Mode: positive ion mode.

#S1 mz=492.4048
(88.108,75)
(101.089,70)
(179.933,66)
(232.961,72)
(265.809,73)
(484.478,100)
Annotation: Ion formula probably C30H54NO4+. A better scan would help confirm this. Much of the strong signal is not assigned to this ion. Elutes at 10.4 min. Collision energy 23.

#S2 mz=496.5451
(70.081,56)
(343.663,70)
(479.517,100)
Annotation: Ion formula C33H70NO+; adduct and structure open. Elutes at 10.4 min. Collision energy 23.

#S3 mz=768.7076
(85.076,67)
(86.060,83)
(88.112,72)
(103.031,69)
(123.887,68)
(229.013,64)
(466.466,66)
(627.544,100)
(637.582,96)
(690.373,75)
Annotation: Ion formula probably C47H94NO6+. A better scan would help confirm this. Elutes at 10.4 min. Collision energy 23.

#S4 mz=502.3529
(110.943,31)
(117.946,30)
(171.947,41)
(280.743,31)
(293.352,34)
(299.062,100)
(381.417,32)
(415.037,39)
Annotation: Likely siloxane background ion. A better scan would help confirm this. Estimated probability 0.93. The spectrum may be mixed. Elutes at 10.4 min. Collision energy 23.

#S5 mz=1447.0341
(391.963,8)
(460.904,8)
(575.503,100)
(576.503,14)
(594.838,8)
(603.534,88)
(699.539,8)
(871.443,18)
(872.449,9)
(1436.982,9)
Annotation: Ion formula C79H150NO17P2+; adduct and structure open. A better scan would help confirm this. Much of the strong signal is not assigned to this ion. Elutes at 10.6 min. Collision energy 23.

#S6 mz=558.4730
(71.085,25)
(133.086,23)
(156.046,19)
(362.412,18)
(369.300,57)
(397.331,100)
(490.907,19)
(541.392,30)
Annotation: Ion formula probably C32H64NO6+. Elutes at 10.6 min. Collision energy 23.
Peak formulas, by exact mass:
397.331: C24H45O4+
369.300: C22H41O4+
71.085: C5H11+

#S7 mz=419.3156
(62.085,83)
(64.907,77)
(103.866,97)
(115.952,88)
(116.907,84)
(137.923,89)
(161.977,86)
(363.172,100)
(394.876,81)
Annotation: Ion formula probably C26H43O4+. A better scan would help confirm this. Much of the strong signal is not assigned to this ion. Elutes at 10.5 min. Collision energy 23.

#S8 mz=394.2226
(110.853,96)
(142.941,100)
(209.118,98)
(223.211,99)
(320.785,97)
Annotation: Ion formula probably C21H32NO6+. Another ion of the same compound would help confirm this. Elutes at 10.6 min. Collision energy 23.

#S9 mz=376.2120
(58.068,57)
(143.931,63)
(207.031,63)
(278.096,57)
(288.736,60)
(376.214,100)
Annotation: Ion formula probably C21H30NO5+. A better scan would help confirm this. Much of the strong signal is not assigned to this ion. Elutes at 10.4 min. Collision energy 23.

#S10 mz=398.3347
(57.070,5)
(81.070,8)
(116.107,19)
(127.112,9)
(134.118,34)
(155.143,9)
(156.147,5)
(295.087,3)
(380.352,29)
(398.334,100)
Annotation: Ion formula C24H45O4+; adduct and structure open. What was isolated is the M+1 isotope of that ion. Elutes at 10.5 min. Collision energy 23.

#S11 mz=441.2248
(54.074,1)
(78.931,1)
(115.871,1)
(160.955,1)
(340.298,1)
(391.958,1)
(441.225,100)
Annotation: Ion formula probably C24H34NaO6+. Another ion of the same compound would help confirm this. Elutes at 10.5 min. Collision energy 23.

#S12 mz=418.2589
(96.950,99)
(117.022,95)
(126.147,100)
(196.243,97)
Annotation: Ion formula probably C24H36NO5+. Another ion of the same compound would help confirm this. Much of the strong signal is not assigned to this ion. Elutes at 10.4 min. Collision energy 23.

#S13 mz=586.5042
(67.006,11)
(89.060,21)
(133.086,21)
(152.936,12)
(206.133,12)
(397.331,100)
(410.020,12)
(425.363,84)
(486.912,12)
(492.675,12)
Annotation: Ion formula probably C34H68NO6+. Elutes at 10.6 min. Collision energy 23.
Peak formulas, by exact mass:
425.363: C26H49O4+
397.331: C24H45O4+

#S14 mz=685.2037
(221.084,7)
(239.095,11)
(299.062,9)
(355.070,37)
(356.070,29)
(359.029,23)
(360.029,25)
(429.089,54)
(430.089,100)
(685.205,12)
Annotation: Likely siloxane background ion. Estimated probability 0.95. Elutes at 10.4 min. Collision energy 23.

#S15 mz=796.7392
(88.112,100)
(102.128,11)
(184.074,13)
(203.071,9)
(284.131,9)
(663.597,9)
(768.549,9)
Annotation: Ion formula C49H98NO6+; adduct and structure open. A better scan would help confirm this. Estimated probability 0.91. Elutes at 10.3 min. Collision energy 23.

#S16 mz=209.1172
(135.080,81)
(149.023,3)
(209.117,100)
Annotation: C12H17O3+; most likely C12H16O3 as [M+H]+. No structure assigned. Estimated probability 0.84. Elutes at 10.6 min. Collision energy 23.
Peak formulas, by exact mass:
209.117: C12H17O3+ (precursor)
135.080: C9H11O+ (C3H6O2 lost)

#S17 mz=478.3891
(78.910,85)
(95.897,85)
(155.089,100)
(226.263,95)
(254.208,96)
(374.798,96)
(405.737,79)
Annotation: Ion formula probably C29H52NO4+. A better scan would help confirm this. Much of the strong signal is not assigned to this ion. The spectrum may be mixed. Elutes at 10.4 min. Collision energy 23.

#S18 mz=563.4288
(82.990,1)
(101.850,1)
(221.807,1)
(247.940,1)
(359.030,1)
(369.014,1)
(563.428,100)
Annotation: Ion formula probably C32H60NaO6+. Another ion of the same compound would help confirm this. Elutes at 10.4 min. Collision energy 23.

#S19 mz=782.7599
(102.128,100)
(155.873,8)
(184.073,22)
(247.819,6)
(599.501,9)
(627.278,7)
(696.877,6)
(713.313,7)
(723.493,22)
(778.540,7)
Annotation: Ion formula probably C49H100NO5+. A better scan would help confirm this. Estimated probability 0.73. The spectrum may be mixed. Elutes at 10.3 min. Collision energy 23.
Peak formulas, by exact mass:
102.128: C6H16N+

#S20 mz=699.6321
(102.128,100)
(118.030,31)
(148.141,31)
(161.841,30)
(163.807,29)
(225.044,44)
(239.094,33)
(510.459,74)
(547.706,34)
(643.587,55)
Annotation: Ion formula C42H84NO6+; adduct and structure open. What was isolated is the M+1 isotope of that ion. Elutes at 10.6 min. Collision energy 23.

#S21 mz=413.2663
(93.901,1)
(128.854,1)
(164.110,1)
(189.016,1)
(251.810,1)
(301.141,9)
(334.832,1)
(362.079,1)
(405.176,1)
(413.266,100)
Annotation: Tentatively Dioctyl Phthalate, CCCCCCCCOC(=O)c1ccccc1C(=O)OCCCCCCCC or a related isomer (C24H38O4, [M+Na]+). Likely class: Benzene and substituted derivatives. Estimated probability 0.61. Elutes at 10.5 min. Collision energy 23.
Peak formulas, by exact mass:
413.266: C24H38NaO4+ (precursor)
301.141: C16H22NaO4+
189.016: C8H6NaO4+
Possible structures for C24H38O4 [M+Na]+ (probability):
Dioctyl Phthalate, CCCCCCCCOC(=O)c1ccccc1C(=O)OCCCCCCCC 0.61
Diisooctyl phthalate, CC(C)CCCCCOC(=O)c1ccccc1C(=O)OCCCCCC(C)C 0.10
none of these 0.29

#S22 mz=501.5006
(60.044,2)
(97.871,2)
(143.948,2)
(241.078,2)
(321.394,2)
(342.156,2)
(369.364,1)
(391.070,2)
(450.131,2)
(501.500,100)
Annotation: Ion formula C33H66NaO+; adduct and structure open. Another ion of the same compound would help confirm this. Elutes at 10.4 min. Collision energy 23.

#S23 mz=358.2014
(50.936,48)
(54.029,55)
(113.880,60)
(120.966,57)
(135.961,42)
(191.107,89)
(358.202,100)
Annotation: Ion formula probably C21H28NO4+. Elutes at 10.4 min. Collision energy 23.

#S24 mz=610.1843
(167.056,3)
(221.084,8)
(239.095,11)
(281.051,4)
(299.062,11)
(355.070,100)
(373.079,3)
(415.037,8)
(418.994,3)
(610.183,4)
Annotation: Likely siloxane background ion. Estimated probability 0.95. Elutes at 10.4 min. Collision energy 23.

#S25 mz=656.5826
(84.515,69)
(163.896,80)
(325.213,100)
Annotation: Ion formula probably C39H78NO6+. A better scan would help confirm this. Much of the strong signal is not assigned to this ion. Elutes at 10.4 min. Collision energy 23.

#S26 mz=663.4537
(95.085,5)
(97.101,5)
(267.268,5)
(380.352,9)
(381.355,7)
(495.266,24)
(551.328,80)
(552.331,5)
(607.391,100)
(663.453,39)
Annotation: [M+H]+ of C42H63O4P, probably Tris(2,4-di-tert-butylphenyl)phosphate, CC(C)(C)c1ccc(OP(=O)(Oc2ccc(C(C)(C)C)cc2C(C)(C)C)Oc2ccc(C(C)(C)C)cc2C(C)(C)C)c(C(C)(C)C)c1. Estimated probability 0.77. Elutes at 10.3 min. Collision energy 23.
Peak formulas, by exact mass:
663.453: C42H64O4P+ (precursor)
607.391: C38H56O4P+ (C4H8 lost)
551.328: C34H48O4P+
495.266: C30H40O4P+
267.268: C18H35O+
97.101: C7H13+
95.085: C7H11+
Possible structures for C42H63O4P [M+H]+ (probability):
Tris(2,4-di-tert-butylphenyl)phosphate, CC(C)(C)c1ccc(OP(=O)(Oc2ccc(C(C)(C)C)cc2C(C)(C)C)Oc2ccc(C(C)(C)C)cc2C(C)(C)C)c(C(C)(C)C)c1 0.77
none of these 0.23

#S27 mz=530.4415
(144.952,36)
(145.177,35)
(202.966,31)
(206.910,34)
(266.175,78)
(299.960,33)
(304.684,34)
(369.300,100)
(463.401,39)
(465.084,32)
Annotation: Ion formula probably C30H60NO6+. Much of the strong signal is not assigned to this ion. Elutes at 10.3 min. Collision energy 23.

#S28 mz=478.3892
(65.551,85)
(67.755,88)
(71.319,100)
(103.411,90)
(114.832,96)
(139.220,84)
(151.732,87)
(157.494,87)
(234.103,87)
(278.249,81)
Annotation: Ion formula probably C29H52NO4+. A better scan would help confirm this. Much of the strong signal is not assigned to this ion. The spectrum may be mixed. Elutes at 10.6 min. Collision energy 23.

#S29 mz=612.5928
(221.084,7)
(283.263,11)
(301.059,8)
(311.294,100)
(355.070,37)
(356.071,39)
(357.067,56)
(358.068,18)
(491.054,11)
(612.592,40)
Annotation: Tentatively Glycol distearate, CCCCCCCCCCCCCCCCCC(=O)OCCOC(=O)CCCCCCCCCCCCCCCCC or a related isomer (C38H74O4, [M+NH4]+). Much of the strong signal is not assigned to this ion. Elutes at 10.4 min. Collision energy 23.

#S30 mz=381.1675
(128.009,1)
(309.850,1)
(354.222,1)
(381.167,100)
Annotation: Ion formula probably C21H26NaO5+. Another ion of the same compound would help confirm this. Elutes at 10.5 min. Collision energy 23.

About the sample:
Species: Homo sapiens
Instrument: Thermo Orbitrap Exploris 240
Material: cultured fibroblast cells
Treatment: HCMV infection (TB40/E-GFP)
Strain: HFF-hTERT fibroblasts
Time: 72 hours post infection
This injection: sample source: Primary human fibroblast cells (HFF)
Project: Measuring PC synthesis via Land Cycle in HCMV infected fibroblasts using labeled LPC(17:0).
